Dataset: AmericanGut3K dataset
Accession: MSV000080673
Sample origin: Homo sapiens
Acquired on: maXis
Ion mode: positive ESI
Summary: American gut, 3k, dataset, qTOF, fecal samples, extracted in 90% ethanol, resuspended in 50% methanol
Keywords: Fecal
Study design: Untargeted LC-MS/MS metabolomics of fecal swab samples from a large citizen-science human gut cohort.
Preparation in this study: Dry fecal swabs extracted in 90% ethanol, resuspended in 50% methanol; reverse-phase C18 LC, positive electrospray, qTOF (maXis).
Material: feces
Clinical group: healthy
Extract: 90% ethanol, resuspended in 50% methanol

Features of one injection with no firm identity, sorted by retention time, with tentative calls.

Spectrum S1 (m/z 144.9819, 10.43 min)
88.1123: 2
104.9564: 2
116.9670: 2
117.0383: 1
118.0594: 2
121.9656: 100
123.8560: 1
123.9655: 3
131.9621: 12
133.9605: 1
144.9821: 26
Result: Reads as inorganic or metal-containing ion.

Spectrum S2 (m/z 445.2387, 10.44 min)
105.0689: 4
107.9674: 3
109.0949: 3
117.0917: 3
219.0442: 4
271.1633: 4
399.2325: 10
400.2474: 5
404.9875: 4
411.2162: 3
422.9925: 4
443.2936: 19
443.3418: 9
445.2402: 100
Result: Losses from the precursor: CH2O2 to 399.2325. By mass alone: 117.0917 C6H13O2+, 105.0689 C8H9+. No formula scored well. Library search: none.

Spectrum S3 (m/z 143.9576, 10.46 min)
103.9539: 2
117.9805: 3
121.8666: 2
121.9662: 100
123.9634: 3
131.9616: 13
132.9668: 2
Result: Reads as inorganic or metal-containing ion.

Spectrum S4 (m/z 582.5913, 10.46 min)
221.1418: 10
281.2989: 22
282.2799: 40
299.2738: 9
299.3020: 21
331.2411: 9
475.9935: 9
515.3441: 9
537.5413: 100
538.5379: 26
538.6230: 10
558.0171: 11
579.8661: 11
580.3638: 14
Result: Best ion formula, uncertain: C36H76N3O2+. This scan alone may not settle the call. Much of the strong signal is not assigned to this ion.

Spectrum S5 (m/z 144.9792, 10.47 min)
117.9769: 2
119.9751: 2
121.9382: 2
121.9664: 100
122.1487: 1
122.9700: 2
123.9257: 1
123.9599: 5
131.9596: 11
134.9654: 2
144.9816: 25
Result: Reads as inorganic or metal-containing ion.

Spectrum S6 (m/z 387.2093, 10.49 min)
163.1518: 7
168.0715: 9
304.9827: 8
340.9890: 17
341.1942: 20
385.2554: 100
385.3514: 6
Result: Best ion formula, uncertain: C22H31N2O2S+. This scan alone may not settle the call.
